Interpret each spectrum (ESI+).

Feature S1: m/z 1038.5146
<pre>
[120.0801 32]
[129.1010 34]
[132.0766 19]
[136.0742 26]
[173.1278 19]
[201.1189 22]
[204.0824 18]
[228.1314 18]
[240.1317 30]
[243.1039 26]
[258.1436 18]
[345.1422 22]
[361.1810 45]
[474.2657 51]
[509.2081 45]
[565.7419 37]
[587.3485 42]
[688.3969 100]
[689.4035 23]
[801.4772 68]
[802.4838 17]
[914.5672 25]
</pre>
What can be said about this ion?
By mass alone: 173.1278 C8H17N2O2+, 120.0801 C8H10N+. No confident formula. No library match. Elutes at 5.6 min.

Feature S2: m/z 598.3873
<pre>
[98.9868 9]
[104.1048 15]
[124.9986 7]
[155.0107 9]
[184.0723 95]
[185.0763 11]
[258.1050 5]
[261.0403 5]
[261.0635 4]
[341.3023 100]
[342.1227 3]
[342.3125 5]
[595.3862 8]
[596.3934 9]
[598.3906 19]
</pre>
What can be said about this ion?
Tentatively the lipid LPC 24:5 (C32H56NO7P, [M+H]+). Elutes at 7.0 min.
Annotated peaks: m/z 598.3906 C32H57NO7P+ precursor; m/z 341.3023 C21H41O3+; m/z 184.0723 C5H15NO4P+; m/z 155.0107 C3H8O5P+; m/z 124.9986 C2H6O4P+

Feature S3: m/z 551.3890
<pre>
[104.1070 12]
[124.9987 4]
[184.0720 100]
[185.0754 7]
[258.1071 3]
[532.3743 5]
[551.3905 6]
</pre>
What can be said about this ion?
[M+H]+ of LPC 20:1, C28H56NO7P. The selected precursor is its M+1 isotope peak. Elutes at 7.3 min.

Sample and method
Organism: Mus musculus
Acquired on: impact
Health: colorectal cancer
Extract: methanol-water (1:1)
Method: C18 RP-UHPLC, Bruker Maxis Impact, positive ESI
Material: caecum tissue
Study: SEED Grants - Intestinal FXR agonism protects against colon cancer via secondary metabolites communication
Tags: SEED Grants, Mouse, GNPS, Metabolomics
